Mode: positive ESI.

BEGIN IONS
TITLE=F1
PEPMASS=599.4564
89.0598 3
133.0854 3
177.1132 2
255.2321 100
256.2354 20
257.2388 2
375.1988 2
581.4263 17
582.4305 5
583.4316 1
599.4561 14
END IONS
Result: Tentative composition C40H59N2O2+. This spectrum alone may not be enough to confirm it. Confidence 0.70. It comes off at 411 s.
Annotated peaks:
m/z 255.2321 C16H31O2+
m/z 599.4561 precursor
Ranked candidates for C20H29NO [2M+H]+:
2-Undecyl-4(1H)-quinolinone, CCCCCCCCCCCc1cc(=O)c2ccccc2[nH]1, p=30%
something else, p=70%

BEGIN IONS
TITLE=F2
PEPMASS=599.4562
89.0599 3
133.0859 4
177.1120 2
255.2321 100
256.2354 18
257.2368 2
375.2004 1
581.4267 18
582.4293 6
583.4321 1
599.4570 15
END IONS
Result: Tentative composition C31H65O10+. The selected precursor is its M+2 isotope peak. Confidence 0.54. It comes off at 412 s.

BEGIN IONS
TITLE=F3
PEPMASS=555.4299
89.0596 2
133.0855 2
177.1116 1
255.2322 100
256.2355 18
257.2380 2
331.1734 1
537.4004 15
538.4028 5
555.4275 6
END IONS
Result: Tentative composition C29H61O9+. The selected precursor is its M+2 isotope peak. Confidence 0.61. It comes off at 414 s.

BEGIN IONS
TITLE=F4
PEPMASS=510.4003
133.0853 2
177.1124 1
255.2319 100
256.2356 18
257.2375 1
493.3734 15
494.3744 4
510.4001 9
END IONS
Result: Tentatively CCCCCCCCCCCCCC(=O)OCCOCCOCCOCCOCCOCCO or a related isomer (C26H52O8, [M+NH4]+). Class: Fatty Acyls. Confidence 0.60. It comes off at 414 s.
Annotated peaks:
m/z 255.2319 C16H31O2+
m/z 493.3734 C26H53O8+ (NH3 lost)
m/z 510.4001 precursor
Ranked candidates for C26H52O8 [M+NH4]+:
CCCCCCCCCCCCCC(=O)OCCOCCOCCOCCOCCOCCO, p=60%
something else, p=40%

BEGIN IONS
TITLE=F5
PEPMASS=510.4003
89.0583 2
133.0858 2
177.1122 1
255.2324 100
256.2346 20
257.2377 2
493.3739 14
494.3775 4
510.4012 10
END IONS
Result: Tentatively CCCCCCCCCCCCCC(=O)OCCOCCOCCOCCOCCOCCO or a related isomer (C26H52O8, [M+NH4]+). Class: Fatty Acyls. Confidence 0.60. It comes off at 415 s.
Annotated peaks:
m/z 255.2324 C16H31O2+
m/z 493.3739 C26H53O8+ (NH3 lost)
m/z 510.4012 precursor
Ranked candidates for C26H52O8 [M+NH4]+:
CCCCCCCCCCCCCC(=O)OCCOCCOCCOCCOCCOCCO, p=60%
something else, p=40%

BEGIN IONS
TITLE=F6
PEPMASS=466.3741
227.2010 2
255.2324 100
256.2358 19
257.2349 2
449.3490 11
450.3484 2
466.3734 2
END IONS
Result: Tentatively CCCCCCCCCCCCCC(=O)OCCOCCOCCOCCOCCO or a related isomer (C24H48O7, [M+NH4]+). Class: Fatty Acyls. Confidence 0.67. It comes off at 415 s.
Annotated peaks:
m/z 255.2324 C16H31O2+
m/z 449.3490 C24H49O7+ (NH3 lost)
m/z 466.3734 precursor
Ranked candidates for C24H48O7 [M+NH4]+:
CCCCCCCCCCCCCC(=O)OCCOCCOCCOCCOCCO, p=67%
something else, p=33%

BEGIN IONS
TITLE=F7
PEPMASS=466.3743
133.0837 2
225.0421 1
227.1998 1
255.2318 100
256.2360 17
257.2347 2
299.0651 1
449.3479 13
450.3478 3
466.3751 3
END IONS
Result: Tentatively CCCCCCCCCCCCCC(=O)OCCOCCOCCOCCOCCO or a related isomer (C24H48O7, [M+NH4]+). Class: Fatty Acyls. Confidence 0.67. It comes off at 417 s.
Annotated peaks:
m/z 255.2318 C16H31O2+
m/z 449.3479 C24H49O7+ (NH3 lost)
m/z 466.3751 precursor
Ranked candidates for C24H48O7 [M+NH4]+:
CCCCCCCCCCCCCC(=O)OCCOCCOCCOCCOCCO, p=67%
something else, p=33%

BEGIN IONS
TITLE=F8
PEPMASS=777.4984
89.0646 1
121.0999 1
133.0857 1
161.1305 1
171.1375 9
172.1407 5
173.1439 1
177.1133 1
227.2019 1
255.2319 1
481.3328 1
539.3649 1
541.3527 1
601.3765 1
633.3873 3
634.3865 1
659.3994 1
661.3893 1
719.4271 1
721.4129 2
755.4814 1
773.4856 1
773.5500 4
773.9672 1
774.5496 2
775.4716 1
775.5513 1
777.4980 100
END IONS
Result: Tentative composition C38H74NaO14+. A better scan would help confirm this. It comes off at 418 s.

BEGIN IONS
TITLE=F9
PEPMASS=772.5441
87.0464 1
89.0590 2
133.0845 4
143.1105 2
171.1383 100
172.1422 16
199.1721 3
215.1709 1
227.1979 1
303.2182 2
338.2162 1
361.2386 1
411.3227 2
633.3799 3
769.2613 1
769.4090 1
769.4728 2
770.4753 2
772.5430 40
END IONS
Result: Tentatively CCCCCCCC(=O)OCCOCCOCCOCCOCCOCCOCCOCCOCCOCCOCCOC(=O)CCCCCCC or a related isomer (C38H74O14, [M+NH4]+). A better scan would help confirm this. Confidence 0.51. It comes off at 419 s.
Annotated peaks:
m/z 171.1383 C10H19O2+
m/z 772.5430 precursor
Ranked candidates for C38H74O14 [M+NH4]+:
CCCCCCCC(=O)OCCOCCOCCOCCOCCOCCOCCOCCOCCOCCOCCOC(=O)CCCCCCC, p=23%
CCCCCCCCCC(=O)OCCOCCOCCOCCOCCOCCOCCOCCOCCOCCOCCOC(=O)CCCCC, p=19%
CCCCCCCC(=O)OCCOCCOCCOCCOCCOCCOCCOCCOCCOCCOCCOC(=O)C(CC)CCCC, p=11%
CCCCC(CC)C(=O)OCCOCCOCCOCCOCCOCCOCCOCCOCCOCCOCCOC(=O)C(CC)CCCC, p=4%
something else, p=43%

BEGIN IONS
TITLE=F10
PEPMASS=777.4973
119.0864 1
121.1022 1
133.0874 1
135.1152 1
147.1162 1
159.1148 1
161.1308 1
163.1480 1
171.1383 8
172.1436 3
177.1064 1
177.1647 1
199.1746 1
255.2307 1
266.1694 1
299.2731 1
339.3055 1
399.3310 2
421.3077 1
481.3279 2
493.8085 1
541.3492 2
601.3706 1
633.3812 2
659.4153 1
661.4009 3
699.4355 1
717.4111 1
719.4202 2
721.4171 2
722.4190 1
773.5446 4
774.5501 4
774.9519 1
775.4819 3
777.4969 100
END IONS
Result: Tentative composition C38H74NaO14+. A better scan would help confirm this. It comes off at 420 s.

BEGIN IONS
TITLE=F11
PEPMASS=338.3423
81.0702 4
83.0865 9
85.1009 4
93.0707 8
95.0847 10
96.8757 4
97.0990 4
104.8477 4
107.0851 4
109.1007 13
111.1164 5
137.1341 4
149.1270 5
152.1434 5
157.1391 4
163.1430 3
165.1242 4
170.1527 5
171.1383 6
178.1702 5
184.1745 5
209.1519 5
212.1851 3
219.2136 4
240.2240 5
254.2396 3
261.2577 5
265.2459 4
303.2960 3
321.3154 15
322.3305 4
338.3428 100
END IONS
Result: Ion formula C22H44NO+; adduct and structure open. It comes off at 423 s.

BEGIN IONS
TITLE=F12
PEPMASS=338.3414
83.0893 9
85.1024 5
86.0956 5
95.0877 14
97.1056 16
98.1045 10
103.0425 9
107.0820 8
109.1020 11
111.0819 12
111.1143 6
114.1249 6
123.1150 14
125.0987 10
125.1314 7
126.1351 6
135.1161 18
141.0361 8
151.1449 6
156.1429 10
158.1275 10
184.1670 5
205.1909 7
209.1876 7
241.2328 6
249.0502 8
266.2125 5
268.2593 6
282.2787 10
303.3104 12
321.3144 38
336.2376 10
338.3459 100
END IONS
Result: Losses from the precursor: NH3 to 321.3144, C4H8 to 282.2787. By mass alone: 135.1161 C10H15+, 125.1314 C9H17+, 86.0956 C5H12N+. It comes off at 425 s.

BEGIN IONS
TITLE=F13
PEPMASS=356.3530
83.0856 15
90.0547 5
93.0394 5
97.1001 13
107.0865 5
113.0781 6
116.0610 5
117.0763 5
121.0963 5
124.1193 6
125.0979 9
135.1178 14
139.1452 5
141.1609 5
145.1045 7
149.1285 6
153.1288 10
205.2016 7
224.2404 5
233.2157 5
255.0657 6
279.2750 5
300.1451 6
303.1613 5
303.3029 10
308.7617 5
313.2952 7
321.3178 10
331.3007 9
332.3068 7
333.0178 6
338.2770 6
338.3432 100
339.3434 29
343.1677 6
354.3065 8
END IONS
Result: Tentative composition C22H46NO2+. Confidence 0.83. It comes off at 425 s.
Annotated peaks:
m/z 83.0856 C6H11+
m/z 90.0547 C3H8NO2+
m/z 97.1001 C7H13+
m/z 303.3029 C22H39+ (2 H2O + NH3 lost)
m/z 338.3432 C22H44NO+ (H2O lost)

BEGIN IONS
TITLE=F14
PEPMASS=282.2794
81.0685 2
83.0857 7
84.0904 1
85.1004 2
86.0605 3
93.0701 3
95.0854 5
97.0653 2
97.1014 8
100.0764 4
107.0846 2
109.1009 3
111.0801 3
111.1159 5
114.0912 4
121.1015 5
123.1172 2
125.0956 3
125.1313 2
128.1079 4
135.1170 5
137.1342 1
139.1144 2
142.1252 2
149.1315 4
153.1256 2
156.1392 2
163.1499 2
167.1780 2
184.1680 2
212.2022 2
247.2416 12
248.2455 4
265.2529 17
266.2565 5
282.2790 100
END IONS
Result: Tentatively the lipid FA 18:1 amide (C18H35NO, [M+H]+). Confidence 0.51. It comes off at 430 s.
Annotated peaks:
m/z 83.0857 C6H11+
m/z 85.1004 C6H13+
m/z 86.0605 C4H8NO+
m/z 93.0701 C7H9+
m/z 95.0854 C7H11+
m/z 97.0653 C6H9O+
m/z 97.1014 C7H13+
m/z 100.0764 C5H10NO+
m/z 107.0846 C8H11+
m/z 109.1009 C8H13+
m/z 111.0801 C7H11O+
m/z 111.1159 C8H15+
m/z 114.0912 C6H12NO+
m/z 121.1015 C9H13+
m/z 123.1172 C9H15+
m/z 125.0956 C8H13O+
m/z 125.1313 C9H17+
m/z 135.1170 C10H15+
m/z 149.1315 C11H17+
m/z 247.2416 C18H31+ (H2O + NH3 lost)
m/z 265.2529 C18H33O+ (NH3 lost)
m/z 282.2790 precursor

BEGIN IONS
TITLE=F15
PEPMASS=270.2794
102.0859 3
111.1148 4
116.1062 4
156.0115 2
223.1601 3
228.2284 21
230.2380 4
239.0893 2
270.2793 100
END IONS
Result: Ion C17H36NO+, likely [M+H]+ of C17H35NO; structure open. It comes off at 435 s.

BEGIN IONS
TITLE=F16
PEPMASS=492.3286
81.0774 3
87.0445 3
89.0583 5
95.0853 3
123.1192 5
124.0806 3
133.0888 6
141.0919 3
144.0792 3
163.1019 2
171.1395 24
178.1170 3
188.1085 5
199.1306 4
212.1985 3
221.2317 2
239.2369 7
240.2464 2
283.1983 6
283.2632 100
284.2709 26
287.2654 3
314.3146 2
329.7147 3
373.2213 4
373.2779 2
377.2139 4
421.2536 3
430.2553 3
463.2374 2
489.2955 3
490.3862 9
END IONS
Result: Tentative composition C28H46NO6+. A better scan would help confirm this. Confidence 0.56. It comes off at 437 s.
Annotated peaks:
m/z 239.2369 C16H31O+
m/z 283.2632 C18H35O2+

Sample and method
Source: Homo sapiens
Acquired on: maXis impact HD
Extract: 90% ethanol-water
Material: stool (fecal swab)
Method: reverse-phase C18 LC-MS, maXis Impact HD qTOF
Data set: American Gut Phase 1 - Metabolomics
